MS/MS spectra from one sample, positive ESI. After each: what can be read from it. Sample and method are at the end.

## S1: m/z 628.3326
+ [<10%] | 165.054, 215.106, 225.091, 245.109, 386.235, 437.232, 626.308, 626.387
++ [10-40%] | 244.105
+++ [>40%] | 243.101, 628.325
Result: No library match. Candidate ion formulas, none certain: C31H51NO10P+, score 0.10. It comes off at 10.2 min.

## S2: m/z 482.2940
++ [10-40%] | 95.085 [C7H11+], 109.100 [C8H13+], 113.060 [C6H9O2+], 114.054 [C5H8NO2+], 115.085, 192.064 [C10H10NO3+], 245.150, 246.117, 258.113 [C15H16NO3+], 292.114, 326.179, 330.135 [C18H20NO5+], 346.166 [C19H24NO5+], 353.315, 358.162, 437.285
+++ [>40%] | 436.283 [C28H38NO3+ (loss of CH2O2)], 482.289 [C29H40NO5+ precursor]
Result: Ion C29H40NO5+, likely [M+H]+ of C29H39NO5; structure open. This scan alone may not settle the call. It comes off at 9.9 min.

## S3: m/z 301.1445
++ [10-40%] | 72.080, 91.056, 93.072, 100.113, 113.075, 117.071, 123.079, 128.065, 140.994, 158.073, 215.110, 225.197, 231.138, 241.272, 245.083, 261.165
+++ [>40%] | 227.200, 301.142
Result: Ion formula C16H22NaO4+; adduct and structure open. This scan alone may not settle the call. It comes off at 8.9 min.

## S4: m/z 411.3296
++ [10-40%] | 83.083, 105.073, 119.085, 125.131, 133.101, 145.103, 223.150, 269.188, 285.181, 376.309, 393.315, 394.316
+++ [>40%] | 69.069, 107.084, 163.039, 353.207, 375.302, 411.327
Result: Ion formula C28H43O2+; adduct and structure open. It comes off at 10.8 min.

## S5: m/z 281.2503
++ [10-40%] | 81.069 [C6H9+], 93.070 [C7H9+], 109.101 [C8H13+], 121.100, 123.117 [C9H15+], 133.099, 135.117 [C10H15+], 149.024, 161.132, 245.227 [C18H29+ (loss of 2 H2O)], 263.236 [C18H31O+ (loss of H2O)]
+++ [>40%] | 55.054 [C4H7+], 69.070 [C5H9+], 83.085 [C6H11+], 95.085 [C7H11+], 97.101 [C7H13+], 106.064, 134.096
Result: Ion formula C18H33O2+; adduct and structure open. It comes off at 10.3 min.

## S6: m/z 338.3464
++ [10-40%] | 67.053 [C5H7+], 95.087, 109.099, 121.101 [C9H13+], 123.119, 125.093, 163.146, 167.142 [C11H19O+], 254.245, 265.258
+++ [>40%] | 69.070 [C5H9+], 97.100 [C7H13+], 111.080 [C7H11O+], 125.132 [C9H17+], 135.116 [C10H15+], 149.133, 303.304 [C22H39+ (loss of H2O + NH3)], 321.313 [C22H41O+ (loss of NH3)]
Result: Likely the lipid FA 22:1 amide (C22H43NO, [M+H]+). It comes off at 10.6 min.

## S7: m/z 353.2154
++ [10-40%] | 69.070 [C5H9+], 81.069 [C6H9+], 105.070 [C8H9+], 107.086 [C8H11+], 121.099, 135.042, 164.042, 175.037, 177.052, 199.074 [C13H11O2+], 203.069 [C12H11O3+], 217.085 [C13H13O3+], 229.086 [C14H13O3+], 261.222, 285.150, 297.145
+++ [>40%] | 163.039 [C9H7O3+], 165.054 [C9H9O3+]
Result: Tentative composition C23H29O3+. It comes off at 9.7 min.

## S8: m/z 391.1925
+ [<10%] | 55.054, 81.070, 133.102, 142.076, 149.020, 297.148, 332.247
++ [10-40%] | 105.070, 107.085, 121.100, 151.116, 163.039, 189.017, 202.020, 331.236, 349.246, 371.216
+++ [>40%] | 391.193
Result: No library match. No confident formula. By mass alone: 121.100 C9H13+, 107.085 C8H11+, 105.070 C8H9+, 81.070 C6H9+, 55.054 C4H7+. It comes off at 9.4 min.

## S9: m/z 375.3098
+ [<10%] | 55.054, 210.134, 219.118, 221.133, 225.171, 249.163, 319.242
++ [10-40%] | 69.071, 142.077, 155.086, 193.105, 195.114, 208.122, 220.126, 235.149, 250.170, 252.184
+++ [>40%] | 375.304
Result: Tentative composition C28H39+. This scan alone may not settle the call. It comes off at 11.8 min.

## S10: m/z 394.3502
+ [<10%] | 106.065 [C7H8N+], 135.099, 322.252 [C23H32N+ (loss of C5H12)], 323.257
+++ [>40%] | 134.096 [C9H12N+], 394.346 [C28H44N+ precursor]
Result: [M+H]+ of C28H43N; best candidate, uncertain: DODPA, CC(C)(C)CC(C)(C)c1ccc(Nc2ccc(C(C)(C)CC(C)(C)C)cc2)cc1. It comes off at 11.5 min.
Possible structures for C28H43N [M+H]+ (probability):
DODPA, CC(C)(C)CC(C)(C)c1ccc(Nc2ccc(C(C)(C)CC(C)(C)C)cc2)cc1 (0.70)
CCCCCC(C)(C)c1ccc(Nc2ccc(C(C)(C)CCCCC)cc2)cc1 (0.12)
CCC(C)(C)C(C)(C)c1ccc(Nc2ccc(C(C)(C)C(C)(C)CC)cc2)cc1 (0.04)
something else (0.14)

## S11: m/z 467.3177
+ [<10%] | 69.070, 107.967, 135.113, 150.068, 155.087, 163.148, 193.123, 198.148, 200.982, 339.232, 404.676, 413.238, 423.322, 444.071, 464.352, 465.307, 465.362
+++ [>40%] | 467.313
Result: Ion formula C28H44NaO4+; adduct and structure open. This ion alone may not settle the call. It comes off at 11.3 min.

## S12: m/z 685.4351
+ [<10%] | 185.042 [C6H10NaO5+], 203.053 [C6H12NaO6+], 245.064, 463.353, 625.408, 626.407, 627.419 [C36H60NaO7+ (loss of C2H2O2)], 670.441, 683.428
+++ [>40%] | 685.428 [C38H62NaO9+ precursor]
Result: Tentative composition C38H62NaO9+. It comes off at 10.7 min.
Possible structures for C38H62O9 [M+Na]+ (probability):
CC(=O)OC1CCC2(C)C(CCC3(C)C2CCC2C4C(C(C)C)CCC4(C(=O)OC4OC(CO)C(O)C(O)C4O)CCC23C)C1(C)C (0.15)
something else (0.85)

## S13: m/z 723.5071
+ [<10%] | 109.101 [C8H13+], 125.094 [C6H14NaO+], 129.985, 211.095 [C11H15O4+], 435.232 [C22H36NaO7+], 436.240, 481.386, 482.392, 505.349 [C28H50NaO6+], 535.398, 685.434, 686.436, 693.480, 720.539, 721.507
++ [10-40%] | 691.475 [C38H68NaO9+ (loss of CH4O)], 692.479 [C38H69NaO9+•]
+++ [>40%] | 723.500 [C39H72NaO10+ precursor]
Result: Ion C39H72NaO10+, likely [M+Na]+ of C39H72O10; structure open. Likely class: Glycerolipids. This scan alone may not settle the call. It comes off at 11.8 min.

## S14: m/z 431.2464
+ [<10%] | 105.068, 107.049, 107.085, 119.086, 121.101, 135.044 [C8H7O2+], 147.116, 189.164, 191.179 [C14H23+], 353.210 [C23H29O3+ (loss of C2H6O3)], 390.203, 415.238, 431.242 [C25H35O6+ precursor]
++ [10-40%] | 164.042, 414.234
+++ [>40%] | 163.038 [C9H7O3+], 413.231 [C25H33O5+ (loss of H2O)]
Result: Likely Stachybotrysin B, CC(=O)OC1CCC2(C)C(CCC(C)C23Cc2c(O)cc(CO)c(C=O)c2O3)C1(C)C or a close isomer (C25H34O6, [M+H]+). It comes off at 9.5 min.
Possible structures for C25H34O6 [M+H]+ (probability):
Stachybotrysin B, CC(=O)OC1CCC2(C)C(CCC(C)C23Cc2c(O)cc(CO)c(C=O)c2O3)C1(C)C (0.25)
Myrothecisin C, CC(=O)OC1CC=C2C(CCC(C)C2(C)Cc2c(O)cc(CO)c(C=O)c2O)C1(C)C (0.06)
Hongoquercin B, CC(=O)OC1CCC2(C)C3Cc4c(cc(C)c(C(=O)O)c4O)OC3(C)CCC2C1(C)C (0.04)
CC(=O)OC1CCC2(C)C(CCC(C)C23Cc2c(cc(CO)c(C=O)c2O)O3)C1(C)C (in silico) (0.03)
something else (0.62)

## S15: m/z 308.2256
+ [<10%] | 91.054 [C7H7+], 93.070 [C7H9+], 95.050 [C6H7O+], 109.065 [C7H9O+], 119.086 [C9H11+], 124.075 [C7H10NO+], 126.090 [C7H12NO+], 145.102, 225.206
++ [10-40%] | 69.070 [C5H9+], 85.028 [C4H5O2+], 97.100, 109.102 [C8H13+], 112.076 [C6H10NO+], 131.086 [C10H11+], 150.091 [C9H12NO+]
+++ [>40%] | 224.201 [C14H26NO+ (loss of C4H4O2)], 308.223 [C18H30NO3+ precursor]
Result: Tentative composition C18H30NO3+. It comes off at 8.8 min.

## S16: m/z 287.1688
+ [<10%] | 67.053, 95.056, 95.088, 96.093, 105.046, 106.040, 107.049 [C7H7O+], 129.069 [C10H9+], 145.066 [C10H9O+], 219.099, 227.178, 232.104
++ [10-40%] | 69.070 [C5H9+], 164.045, 181.048, 187.111 [C13H15O+], 231.100 [C14H15O3+ (loss of C4H8)]
+++ [>40%] | 163.038 [C9H7O3+]
Result: Tentative composition C18H23O3+. This scan alone may not settle the call. It comes off at 9.6 min.
Possible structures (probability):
CC(C)=CCCC(C)=CCc1c(O)ccc2c1CC(=O)O2 as [M+H]+ (0.06)
CC(C)=CCCC(C)=CCc1c(O)cc(CO)c(C=O)c1O as [M+H-H2O]+ (in silico) (0.06)
CC(C)=CCCC(C)=CCc1cc(O)cc2c1OC(=O)C2 as [M+H]+ (0.06)
something else (0.82)

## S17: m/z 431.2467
++ [10-40%] | 133.100 [C10H13+], 135.118, 176.151, 183.064 [C9H11O4+], 353.210 [C23H29O3+ (loss of C2H6O3)], 413.232 [C25H33O5+ (loss of H2O)]
+++ [>40%] | 119.086 [C9H11+], 123.043 [C7H7O2+], 147.116 [C11H15+], 151.038 [C8H7O3+], 163.038 [C9H7O3+], 175.148 [C13H19+], 187.149 [C14H19+], 189.164 [C14H21+], 190.170 [C14H22+•], 321.183 [C22H25O2+], 339.197 [C22H27O3+ (loss of C3H8O3)], 371.221 [C23H31O4+ (loss of C2H4O2)]
Result: Ion C25H35O6+, likely [M+H]+ of C25H34O6; structure open. It comes off at 9.2 min.

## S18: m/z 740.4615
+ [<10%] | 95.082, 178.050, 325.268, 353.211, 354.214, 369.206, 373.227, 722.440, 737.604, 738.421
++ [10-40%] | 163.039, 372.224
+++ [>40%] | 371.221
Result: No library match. Candidate ion formulas, none certain: C37H67NNaO12+, score 0.10. It comes off at 11.3 min.

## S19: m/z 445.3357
++ [10-40%] | 83.086 [C6H11+], 105.070 [C8H9+], 107.085 [C8H11+], 145.101 [C11H13+], 149.131 [C11H17+], 191.107 [C12H15O2+], 193.121 [C12H17O2+], 303.194 [C19H27O3+], 383.328 [C27H43O+ (loss of CH2O3)], 410.310, 428.323
+++ [>40%] | 69.070 [C5H9+], 125.133 [C9H17+], 133.100 [C10H13+], 285.185 [C19H25O2+], 409.310 [C28H41O2+ (loss of 2 H2O)], 427.320 [C28H43O3+ (loss of H2O)], 445.330 [C28H45O4+ precursor]
Result: Ion C28H45O4+, likely [M+H]+ of C28H44O4; structure open. It comes off at 11.3 min.
Possible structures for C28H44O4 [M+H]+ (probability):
3beta,5alpha,9alpha-trihydroxyergosta-7,22-dien-6-one, CC(C)C(C)C=CC(C)C1CCC2C3=CC(=O)C4(O)CC(O)CCC4(C)C3(O)CCC21C (0.33)
CC(C)C(C)C=CC(C)C1CCC2C3(CCC12C)CC(=O)C1(O)CC(O)CCC1(C)C3=O (0.08)
CC(C)C(C)C=CC(C)C1CCC2C1(C)CCC1C23OOC2(C=C3O)CC(O)CCC12C (0.07)
5,9-Epidioxy-3-hydroxyergost-7-en-6-one, CC(C)C(C)CCC(C)C1CCC2C3=CC(=O)C45CC(O)CCC4(C)C3(CCC21C)OO5 (0.03)
something else (0.49)

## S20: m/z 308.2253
+ [<10%] | 55.054 [C4H7+], 81.070 [C6H9+], 93.070 [C7H9+], 95.085 [C7H11+], 105.070 [C8H9+], 126.091 [C7H12NO+], 131.086 [C10H11+], 207.174 [C14H23O+]
++ [10-40%] | 85.028 [C4H5O2+], 91.054 [C7H7+], 97.101 [C7H13+], 109.101 [C8H13+], 112.076 [C6H10NO+], 150.092 [C9H12NO+], 225.203, 266.211 [C16H28NO2+ (loss of C2H2O)]
+++ [>40%] | 224.201 [C14H26NO+ (loss of C4H4O2)], 308.223 [C18H30NO3+ precursor]
Result: Tentative composition C18H30NO3+. It comes off at 8.7 min.

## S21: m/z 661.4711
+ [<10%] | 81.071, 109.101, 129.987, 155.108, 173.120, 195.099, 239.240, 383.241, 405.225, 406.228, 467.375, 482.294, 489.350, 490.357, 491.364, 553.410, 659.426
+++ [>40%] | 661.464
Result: Tentative composition C37H66NaO8+. It comes off at 11.8 min.

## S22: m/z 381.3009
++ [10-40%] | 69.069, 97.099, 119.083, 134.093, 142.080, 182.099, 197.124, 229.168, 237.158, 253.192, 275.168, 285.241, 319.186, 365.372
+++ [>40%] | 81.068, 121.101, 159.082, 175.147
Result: Ion formula C21H42NaO4+; adduct and structure open. This ion alone may not settle the call. It comes off at 11.5 min.

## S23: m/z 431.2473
++ [10-40%] | 121.101 [C9H13+], 123.044 [C7H7O2+], 133.102 [C10H13+], 145.101 [C11H13+], 147.117 [C11H15+], 183.065 [C9H11O4+], 321.185 [C22H25O2+], 339.195 [C22H27O3+ (loss of C3H8O3)], 353.211 [C23H29O3+ (loss of C2H6O3)], 413.231 [C25H33O5+ (loss of H2O)]
+++ [>40%] | 119.085 [C9H11+], 151.039 [C8H7O3+], 163.038 [C9H7O3+], 175.148 [C13H19+], 187.148 [C14H19+], 189.164 [C14H21+], 190.171 [C14H22+•], 371.221 [C23H31O4+ (loss of C2H4O2)]
Result: Ion C25H35O6+, likely [M+H]+ of C25H34O6; structure open. It comes off at 9.2 min.

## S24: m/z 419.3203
+ [<10%] | 57.034, 93.060, 115.053, 121.030, 127.148 [C9H19+], 131.087, 133.102, 137.136, 150.027, 161.132, 162.128, 188.070, 271.265, 357.214, 419.321
++ [10-40%] | 71.085 [C5H11+], 85.101 [C6H13+]
+++ [>40%] | 149.023 [C8H5O3+]
Result: Ion C26H43O4+, likely [M+H]+ of C26H42O4; structure open. Likely class: Benzene and substituted derivatives. It comes off at 11.3 min.
Possible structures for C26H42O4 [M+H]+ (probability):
Diisononyl phthalate, CC(C)CCCCCCOC(=O)c1ccccc1C(=O)OCCCCCCC(C)C (0.10)
Octyl decyl phthalate, CCCCCCCCCCOC(=O)c1ccccc1C(=O)OCCCCCCCC (0.08)
bis(4,5,5-trimethylhexyl) benzene-1,2-dicarboxylate, CC(CCCOC(=O)c1ccccc1C(=O)OCCCC(C)C(C)(C)C)C(C)(C)C (0.05)
bis(4,5-dimethylheptyl) benzene-1,2-dicarboxylate, CCC(C)C(C)CCCOC(=O)c1ccccc1C(=O)OCCCC(C)C(C)CC (0.04)
Dinonyl phthalate, CCCCCCCCCOC(=O)c1ccccc1C(=O)OCCCCCCCCC (0.03)
something else (0.70)

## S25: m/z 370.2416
+ [<10%] | 69.070 [C5H9+], 122.024 [C6H4NO2+], 137.131, 147.044 [C9H7O2+], 161.059 [C10H9O2+], 189.090 [C12H13O2+], 192.066, 218.080 [C12H12NO3+], 232.096 [C13H14NO3+], 246.112 [C14H16NO3+], 302.174, 368.222
++ [10-40%] | 150.055 [C8H8NO2+], 179.054, 190.050 [C10H8NO3+], 204.066 [C11H10NO3+], 234.112 [C13H16NO3+]
+++ [>40%] | 178.050 [C9H8NO3+]
Result: Tentatively Chartarutine B, CC(C)=CCCC(C)=CCCC(C)=CCc1c(O)cc2c(c1O)CNC2=O or a related isomer (C23H31NO3, [M+H]+). It comes off at 8.9 min.
Possible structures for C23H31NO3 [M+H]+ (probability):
Chartarutine B, CC(C)=CCCC(C)=CCCC(C)=CCc1c(O)cc2c(c1O)CNC2=O (0.24)
something else (0.76)

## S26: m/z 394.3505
+ [<10%] | 106.065, 135.099, 322.253 [C23H32N+ (loss of C5H12)], 323.258, 336.270, 375.305
+++ [>40%] | 134.096 [C9H12N+], 394.346 [C28H44N+ precursor]
Result: [M+H]+ of C28H43N; best candidate, uncertain: DODPA, CC(C)(C)CC(C)(C)c1ccc(Nc2ccc(C(C)(C)CC(C)(C)C)cc2)cc1. It comes off at 11.6 min.
Possible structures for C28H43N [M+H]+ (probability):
DODPA, CC(C)(C)CC(C)(C)c1ccc(Nc2ccc(C(C)(C)CC(C)(C)C)cc2)cc1 (0.70)
CCCCCC(C)(C)c1ccc(Nc2ccc(C(C)(C)CCCCC)cc2)cc1 (0.12)
CCC(C)(C)C(C)(C)c1ccc(Nc2ccc(C(C)(C)C(C)(C)CC)cc2)cc1 (0.04)
something else (0.14)

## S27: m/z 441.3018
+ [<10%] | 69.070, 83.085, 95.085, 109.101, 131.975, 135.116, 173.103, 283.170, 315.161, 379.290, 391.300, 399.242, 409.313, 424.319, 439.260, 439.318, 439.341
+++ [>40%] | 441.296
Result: Tentative composition C26H42NaO4+. This ion alone may not settle the call. It comes off at 11.4 min.

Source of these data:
Sample origin: Stachybotrys
Acquired on: Xevo G2 Q-Tof
Treatment: alanine
Data set: Stachybotrys at
Tags: spirolactans
